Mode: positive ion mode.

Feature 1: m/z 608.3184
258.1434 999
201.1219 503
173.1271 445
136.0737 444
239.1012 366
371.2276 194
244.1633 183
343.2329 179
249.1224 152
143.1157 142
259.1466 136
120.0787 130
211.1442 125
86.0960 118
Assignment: Low-mass fragments fit 86.0960 C5H12N+. Retention time: 3.3 min.

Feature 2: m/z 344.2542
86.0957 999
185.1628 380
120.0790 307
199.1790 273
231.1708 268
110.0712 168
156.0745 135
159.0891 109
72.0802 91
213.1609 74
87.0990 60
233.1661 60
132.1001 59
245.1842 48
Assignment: Tentatively Val-Leu-Ile, CCC(C)C(NC(=O)C(CC(C)C)NC(=O)C(N)C(C)C)C(=O)O or a related isomer (C17H33N3O4, [M+H]+). Likely class: Polypeptides. Confidence 0.51. Retention time: 3.2 min.
Peaks: 245.1842: C12H25N2O3+ loss of C5H9NO | 213.1609: C16H21+ | 199.1790: C11H23N2O+ | 185.1628: C10H21N2O+ | 159.0891: C10H11N2+ | 156.0745: C6H10N3O2+ | 132.1001: C6H14NO2+ | 110.0712: C5H8N3+ | 86.0957: C5H12N+ | 72.0802: C4H10N+
Candidates for C17H33N3O4 [M+H]+, with the chance of each: Val-Ile-Ile, CCC(C)C(NC(=O)C(NC(=O)C(N)C(C)C)C(C)CC)C(=O)O (0.06) | Val-Ile-Leu, CCC(C)C(NC(=O)C(N)C(C)C)C(=O)NC(CC(C)C)C(=O)O (0.04) | Val-Leu-Ile, CCC(C)C(NC(=O)C(CC(C)C)NC(=O)C(N)C(C)C)C(=O)O (0.03) | other (0.87)

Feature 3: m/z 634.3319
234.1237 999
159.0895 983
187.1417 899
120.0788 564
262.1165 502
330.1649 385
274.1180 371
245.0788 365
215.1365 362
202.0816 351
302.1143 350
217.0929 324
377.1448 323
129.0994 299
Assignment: Not annotated. Retention time: 3.2 min.

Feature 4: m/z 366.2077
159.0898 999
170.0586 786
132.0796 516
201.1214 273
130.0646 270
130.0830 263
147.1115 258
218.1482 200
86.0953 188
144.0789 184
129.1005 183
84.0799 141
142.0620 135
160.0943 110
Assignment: Low-mass fragments fit 132.0796 C9H10N+, 130.0646 C9H8N+, 86.0953 C5H12N+, 84.0799 C5H10N+. Often a marker: 130.0646 (indole methylene), 86.0953 (leucine or isoleucine immonium); isomers are possible. Retention time: 3.0 min.

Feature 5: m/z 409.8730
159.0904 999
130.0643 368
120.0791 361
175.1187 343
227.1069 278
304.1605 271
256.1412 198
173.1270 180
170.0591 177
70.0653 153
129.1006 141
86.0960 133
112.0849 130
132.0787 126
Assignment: Low-mass fragments fit 130.0643 C9H8N+, 86.0960 C5H12N+, 70.0653 C4H8N+. Often a marker: 130.0643 (indole methylene), 70.0653 (proline immonium); isomers are possible. Retention time: 3.3 min.

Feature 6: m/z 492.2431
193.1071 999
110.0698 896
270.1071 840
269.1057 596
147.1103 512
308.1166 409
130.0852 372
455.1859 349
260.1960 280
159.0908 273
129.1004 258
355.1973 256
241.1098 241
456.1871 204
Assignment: Low-mass fragments fit 147.1103 C6H15N2O2+. Retention time: 3.1 min.

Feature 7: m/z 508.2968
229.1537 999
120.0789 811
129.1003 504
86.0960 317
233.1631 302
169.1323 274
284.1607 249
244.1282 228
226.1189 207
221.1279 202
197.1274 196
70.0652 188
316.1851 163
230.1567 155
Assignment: Low-mass fragments fit 86.0960 C5H12N+, 70.0652 C4H8N+. Often a marker: 86.0960 (leucine or isoleucine immonium), 70.0652 (proline immonium); isomers are possible. Retention time: 3.5 min.

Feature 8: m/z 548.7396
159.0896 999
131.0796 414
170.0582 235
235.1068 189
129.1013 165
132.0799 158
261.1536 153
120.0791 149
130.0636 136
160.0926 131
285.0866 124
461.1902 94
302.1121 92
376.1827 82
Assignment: Low-mass fragments fit 132.0799 C9H10N+, 131.0796 C5H11N2O2+. Retention time: 3.1 min.

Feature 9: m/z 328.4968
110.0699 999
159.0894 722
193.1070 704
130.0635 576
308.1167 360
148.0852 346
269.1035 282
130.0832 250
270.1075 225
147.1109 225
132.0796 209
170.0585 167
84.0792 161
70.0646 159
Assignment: Low-mass fragments fit 84.0792 C5H10N+, 70.0646 C4H8N+. Often a marker: 84.0792 (lysine or pipecolate immonium), 70.0646 (proline immonium); isomers are possible. Retention time: 3.1 min.

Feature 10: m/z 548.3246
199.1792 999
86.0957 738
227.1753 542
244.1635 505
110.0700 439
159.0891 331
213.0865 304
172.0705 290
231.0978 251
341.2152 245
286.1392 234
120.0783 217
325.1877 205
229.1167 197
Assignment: Low-mass fragments fit 86.0957 C5H12N+. Often a marker: 86.0957 (leucine or isoleucine immonium); isomers are possible. Retention time: 3.2 min.

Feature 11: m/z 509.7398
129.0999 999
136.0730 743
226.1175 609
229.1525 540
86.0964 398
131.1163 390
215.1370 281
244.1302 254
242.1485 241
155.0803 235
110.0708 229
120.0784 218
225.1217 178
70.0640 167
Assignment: Low-mass fragments fit 86.0964 C5H12N+, 70.0640 C4H8N+. Often a marker: 86.0964 (leucine or isoleucine immonium), 70.0640 (proline immonium); isomers are possible. Retention time: 3.0 min.

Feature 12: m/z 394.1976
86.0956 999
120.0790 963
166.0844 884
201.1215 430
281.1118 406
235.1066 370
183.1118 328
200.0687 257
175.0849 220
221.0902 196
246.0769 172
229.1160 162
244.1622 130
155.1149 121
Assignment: Ion C19H28N3O6+, likely [M+H]+ of C19H27N3O6; structure open. Confidence 0.99. Retention time: 3.2 min.
Peaks: 281.1118: C13H17N2O5+ | 244.1622: C11H22N3O3+ | 235.1066: C12H15N2O3+ | 229.1160: C10H17N2O4+ | 221.0902: C11H13N2O3+ | 201.1215: C9H17N2O3+ | 200.0687: C12H10NO2+ | 183.1118: C9H15N2O2+ | 175.0849: C10H11N2O+ | 166.0844: C9H12NO2+ | 86.0956: C5H12N+
Candidates for C19H27N3O6 [M+H]+, with the chance of each: Leu-Asp-Phe, CC(C)CC(N)C(=O)NC(CC(=O)O)C(=O)NC(Cc1ccccc1)C(=O)O (0.30) | Ile-Asp-Phe, CCC(C)C(N)C(=O)NC(CC(=O)O)C(=O)NC(Cc1ccccc1)C(=O)O (0.04) | other (0.66)

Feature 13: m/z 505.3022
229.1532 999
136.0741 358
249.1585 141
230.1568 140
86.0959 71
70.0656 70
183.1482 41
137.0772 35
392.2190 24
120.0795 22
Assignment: Tentatively CCC(C)C(NC(=O)C1CCCN1C(=O)C(NC(=O)C(N)Cc1ccc(O)cc1)C(C)CC)C(=O)O or a related isomer (C26H40N4O6, [M+H]+). Confidence 0.53. Retention time: 3.4 min.
Peaks: 249.1585: C14H21N2O2+ | 229.1532: C11H21N2O3+ | 183.1482: C10H19N2O+ | 136.0741: C8H10NO+ | 86.0959: C5H12N+ | 70.0656: C4H8N+

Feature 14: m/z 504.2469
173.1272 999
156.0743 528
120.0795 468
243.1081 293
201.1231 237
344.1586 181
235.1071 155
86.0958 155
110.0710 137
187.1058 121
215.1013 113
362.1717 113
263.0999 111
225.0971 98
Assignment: Ion formula probably C24H34N5O7+. This spectrum alone may not be enough to confirm it. Confidence 0.61. Retention time: 3.5 min.
Peaks: 263.0999: C13H15N2O4+ | 235.1071: C12H15N2O3+ | 225.0971: C9H13N4O3+ | 215.1013: C9H15N2O4+ | 201.1231: C9H17N2O3+ | 187.1058: C8H15N2O3+ | 173.1272: C8H17N2O2+ | 156.0743: C6H10N3O2+ | 110.0710: C5H8N3+ | 86.0958: C5H12N+
Candidates for C24H33N5O7 [M+H]+, with the chance of each: NC(=O)CCC(NC(=O)C1CCCN1C(=O)C(Cc1ccc(O)cc1)NC(=O)C1CCCN1)C(=O)O (in silico) (0.10) | other (0.90)

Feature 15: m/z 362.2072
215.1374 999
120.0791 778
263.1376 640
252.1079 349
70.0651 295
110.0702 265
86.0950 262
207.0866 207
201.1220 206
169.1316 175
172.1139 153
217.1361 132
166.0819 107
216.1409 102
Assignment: Ion formula probably C19H28N3O4+. This spectrum alone may not be enough to confirm it. Confidence 0.60. Retention time: 3.1 min.
Peaks: 263.1376: C14H19N2O3+ loss of C5H9NO | 215.1374: C10H19N2O3+ | 201.1220: C9H17N2O3+ | 169.1316: C9H17N2O+ | 166.0819: C4H12N3O4+ | 110.0702: C5H8N3+ | 86.0950: C5H12N+ | 70.0651: C4H8N+
Candidates for C19H27N3O4 [M+H]+, with the chance of each: Val-Phe-Pro, CC(C)C(N)C(=O)NC(Cc1ccccc1)C(=O)N1CCCC1C(=O)O (0.30) | other (0.70)

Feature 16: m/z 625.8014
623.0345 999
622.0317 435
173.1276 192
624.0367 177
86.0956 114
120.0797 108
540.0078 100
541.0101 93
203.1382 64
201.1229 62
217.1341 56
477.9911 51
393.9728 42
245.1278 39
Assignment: Low-mass fragments fit 86.0956 C5H12N+. Retention time: 3.6 min.

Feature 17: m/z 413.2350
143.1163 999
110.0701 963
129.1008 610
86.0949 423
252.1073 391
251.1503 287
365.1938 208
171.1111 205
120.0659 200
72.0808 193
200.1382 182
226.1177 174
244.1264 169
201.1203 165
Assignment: Low-mass fragments fit 86.0949 C5H12N+, 72.0808 C4H10N+. Often a marker: 86.0949 (leucine or isoleucine immonium); isomers are possible. Retention time: 3.1 min.

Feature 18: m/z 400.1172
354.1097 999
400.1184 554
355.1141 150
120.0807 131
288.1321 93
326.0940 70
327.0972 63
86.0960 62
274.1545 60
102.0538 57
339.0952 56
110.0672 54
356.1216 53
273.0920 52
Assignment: Losses from the precursor: CH2O2 to 354.1097. Candidate ion formulas, none certain: C16H22N3O7S+ (score 0.72, explains 95%). The first would be C16H21N3O7S as [M+H]+. If C16H22N3O7S+: main product ions: 356.1216 C15H22N3O5S+, 354.1097 C15H20N3O5S+, 339.0952 C15H19N2O5S+, 327.0972 C14H19N2O5S+, 326.0940 C13H16N3O7+, 288.1321 C15H18N3O3+, 274.1545 C15H20N3O2+, 102.0538 C4H8NO2+, 86.0960 C5H12N+. Retention time: 3.4 min.

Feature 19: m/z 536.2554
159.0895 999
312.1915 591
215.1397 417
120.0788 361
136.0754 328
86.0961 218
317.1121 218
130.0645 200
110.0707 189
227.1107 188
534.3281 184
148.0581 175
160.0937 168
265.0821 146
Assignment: Low-mass fragments fit 136.0754 C8H10NO+, 130.0645 C9H8N+, 86.0961 C5H12N+. Often a marker: 136.0754 (tyrosine immonium), 130.0645 (indole methylene), 86.0961 (leucine or isoleucine immonium); isomers are possible. Retention time: 3.5 min.

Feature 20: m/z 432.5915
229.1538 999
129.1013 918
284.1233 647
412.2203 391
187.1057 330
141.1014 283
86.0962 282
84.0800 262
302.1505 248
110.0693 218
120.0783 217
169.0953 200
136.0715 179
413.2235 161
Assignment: Low-mass fragments fit 86.0962 C5H12N+, 84.0800 C5H10N+. Often a marker: 86.0962 (leucine or isoleucine immonium), 84.0800 (lysine or pipecolate immonium); isomers are possible. Retention time: 3.4 min.

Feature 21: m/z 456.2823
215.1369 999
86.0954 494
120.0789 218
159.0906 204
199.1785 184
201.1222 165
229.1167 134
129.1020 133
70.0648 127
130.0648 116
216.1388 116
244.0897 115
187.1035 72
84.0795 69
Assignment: Ion formula probably C21H38N5O6+. Confidence 0.52. Retention time: 3.1 min.
Peaks: 244.0897: C9H14N3O5+ | 229.1167: C10H17N2O4+ | 215.1369: C10H19N2O3+ | 201.1222: C9H17N2O3+ | 199.1785: C11H23N2O+ | 159.0906: C10H11N2+ | 130.0648: C9H8N+ | 129.1020: C6H13N2O+ | 86.0954: C5H12N+ | 84.0795: C5H10N+ | 70.0648: C4H8N+

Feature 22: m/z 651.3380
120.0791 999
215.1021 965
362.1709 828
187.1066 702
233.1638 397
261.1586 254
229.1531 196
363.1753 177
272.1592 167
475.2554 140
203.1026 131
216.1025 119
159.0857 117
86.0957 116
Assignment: Ion formula probably C30H47N6O10+. Another ion of the same compound would help confirm this. Confidence 0.52. Retention time: 3.4 min.
Peaks: 272.1592: C12H22N3O4+ | 261.1586: C15H21N2O2+ | 233.1638: C14H21N2O+ | 229.1531: C11H21N2O3+ | 187.1066: C8H15N2O3+ | 159.0857: C5H11N4O2+ | 86.0957: C5H12N+

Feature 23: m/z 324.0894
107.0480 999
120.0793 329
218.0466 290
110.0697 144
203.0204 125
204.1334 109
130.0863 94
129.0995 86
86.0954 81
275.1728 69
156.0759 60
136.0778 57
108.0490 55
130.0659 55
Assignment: Ion formula probably C15H18NO5S+. Confidence 0.77. Retention time: 3.0 min.
Peaks: 218.0466: C8H12NO4S+ | 130.0863: C6H12NO2+ | 107.0480: C7H7O+ | 86.0954: C5H12N+

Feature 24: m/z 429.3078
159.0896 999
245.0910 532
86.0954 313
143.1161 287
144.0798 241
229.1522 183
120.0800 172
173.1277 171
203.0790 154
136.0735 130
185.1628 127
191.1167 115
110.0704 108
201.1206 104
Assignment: Ion C21H41N4O5+, likely [M+H]+ of C21H40N4O5; structure open. Confidence 0.73. Retention time: 3.3 min.
Peaks: 229.1522: C11H21N2O3+ | 203.0790: C11H11N2O2+ | 201.1206: C9H17N2O3+ | 191.1167: C11H15N2O+ | 185.1628: C10H21N2O+ | 173.1277: C8H17N2O2+ | 159.0896: C10H11N2+ | 144.0798: C10H10N+ | 143.1161: C7H15N2O+ | 136.0735: C8H10NO+ | 110.0704: C5H8N3+ | 86.0954: C5H12N+

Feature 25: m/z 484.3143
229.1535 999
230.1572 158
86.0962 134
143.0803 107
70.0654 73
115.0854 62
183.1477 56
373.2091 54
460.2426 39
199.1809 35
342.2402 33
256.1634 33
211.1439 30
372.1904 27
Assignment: Ion C23H42N5O6+, likely [M+H]+ of C23H41N5O6; structure open. Likely class: Polypeptides. Confidence 0.84. Retention time: 3.5 min.
Peaks: 373.2091: C21H29N2O4+ | 229.1535: C11H21N2O3+ | 183.1477: C10H19N2O+ | 143.0803: C6H11N2O2+ | 115.0854: C5H11N2O+ | 86.0962: C5H12N+ | 70.0654: C4H8N+

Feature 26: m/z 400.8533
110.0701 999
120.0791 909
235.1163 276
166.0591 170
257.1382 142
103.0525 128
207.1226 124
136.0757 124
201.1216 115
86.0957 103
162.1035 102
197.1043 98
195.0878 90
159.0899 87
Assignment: Low-mass fragments fit 136.0757 C8H10NO+, 86.0957 C5H12N+. Retention time: 3.2 min.

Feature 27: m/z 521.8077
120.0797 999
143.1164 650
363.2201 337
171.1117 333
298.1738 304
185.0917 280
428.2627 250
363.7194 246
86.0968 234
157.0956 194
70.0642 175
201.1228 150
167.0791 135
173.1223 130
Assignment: Low-mass fragments fit 86.0968 C5H12N+, 70.0642 C4H8N+. Often a marker: 86.0968 (leucine or isoleucine immonium), 70.0642 (proline immonium); isomers are possible. Retention time: 3.6 min.

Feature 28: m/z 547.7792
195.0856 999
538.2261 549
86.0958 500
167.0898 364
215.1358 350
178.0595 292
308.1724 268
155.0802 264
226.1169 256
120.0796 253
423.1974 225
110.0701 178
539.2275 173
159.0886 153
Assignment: Low-mass fragments fit 86.0958 C5H12N+. Often a marker: 86.0958 (leucine or isoleucine immonium); isomers are possible. Retention time: 3.3 min.

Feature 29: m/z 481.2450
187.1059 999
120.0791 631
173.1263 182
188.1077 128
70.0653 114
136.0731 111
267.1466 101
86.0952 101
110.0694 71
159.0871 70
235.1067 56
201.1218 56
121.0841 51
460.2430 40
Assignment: Low-mass fragments fit 86.0952 C5H12N+, 70.0653 C4H8N+. Candidate ion formulas, none certain: C26H33N4O5+ (score 0.08, explains 86%). Retention time: 3.3 min.

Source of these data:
Species: Mus musculus
MS platform: impact
Study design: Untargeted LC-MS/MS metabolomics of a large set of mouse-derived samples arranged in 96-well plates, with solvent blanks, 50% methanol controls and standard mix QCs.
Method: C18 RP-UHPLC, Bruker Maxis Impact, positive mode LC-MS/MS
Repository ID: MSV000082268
